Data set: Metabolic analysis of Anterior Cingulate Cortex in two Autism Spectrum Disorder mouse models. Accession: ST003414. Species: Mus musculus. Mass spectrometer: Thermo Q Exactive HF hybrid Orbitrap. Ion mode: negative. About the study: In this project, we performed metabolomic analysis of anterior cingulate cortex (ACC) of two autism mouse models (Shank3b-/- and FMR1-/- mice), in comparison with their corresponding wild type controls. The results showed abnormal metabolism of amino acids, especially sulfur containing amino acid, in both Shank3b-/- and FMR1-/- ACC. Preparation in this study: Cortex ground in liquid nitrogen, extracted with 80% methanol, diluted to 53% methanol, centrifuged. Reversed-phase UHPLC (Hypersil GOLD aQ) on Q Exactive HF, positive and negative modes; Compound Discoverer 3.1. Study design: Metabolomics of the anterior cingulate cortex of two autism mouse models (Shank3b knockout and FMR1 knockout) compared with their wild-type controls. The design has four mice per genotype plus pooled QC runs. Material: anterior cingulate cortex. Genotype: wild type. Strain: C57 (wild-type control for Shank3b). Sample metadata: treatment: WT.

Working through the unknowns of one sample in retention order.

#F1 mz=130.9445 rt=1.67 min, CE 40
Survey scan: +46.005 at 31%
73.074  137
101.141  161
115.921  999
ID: Likely inorganic or metal-containing ion. A better scan would help confirm this. (p = 0.78)

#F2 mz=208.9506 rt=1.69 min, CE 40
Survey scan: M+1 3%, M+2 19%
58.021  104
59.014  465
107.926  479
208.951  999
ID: Likely inorganic or metal-containing ion. A better scan would help confirm this. (p = 0.78)

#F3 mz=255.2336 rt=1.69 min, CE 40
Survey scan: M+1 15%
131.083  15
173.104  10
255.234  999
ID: Best ion formula, uncertain: C16H31O2-.

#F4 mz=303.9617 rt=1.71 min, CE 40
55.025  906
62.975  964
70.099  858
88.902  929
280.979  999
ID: Likely inorganic or metal-containing ion. (p = 0.65)

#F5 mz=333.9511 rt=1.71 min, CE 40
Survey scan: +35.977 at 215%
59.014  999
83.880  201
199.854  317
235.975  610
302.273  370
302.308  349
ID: Reads as salt cluster ion (C6H11NO8PK2-). (p = 0.96)

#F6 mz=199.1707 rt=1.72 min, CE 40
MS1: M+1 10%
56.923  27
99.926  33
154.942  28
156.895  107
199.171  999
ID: Best ion formula, uncertain: C12H23O2-.

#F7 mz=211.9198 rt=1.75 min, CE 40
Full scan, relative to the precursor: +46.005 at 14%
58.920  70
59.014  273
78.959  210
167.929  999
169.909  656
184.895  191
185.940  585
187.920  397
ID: Likely inorganic or metal-containing ion. (p = 0.80)

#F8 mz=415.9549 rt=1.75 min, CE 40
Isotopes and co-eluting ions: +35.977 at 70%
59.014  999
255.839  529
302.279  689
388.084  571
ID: Reads as salt cluster ion (C8H14NO10PNaK2-). A better scan would help confirm this. (p = 0.90)
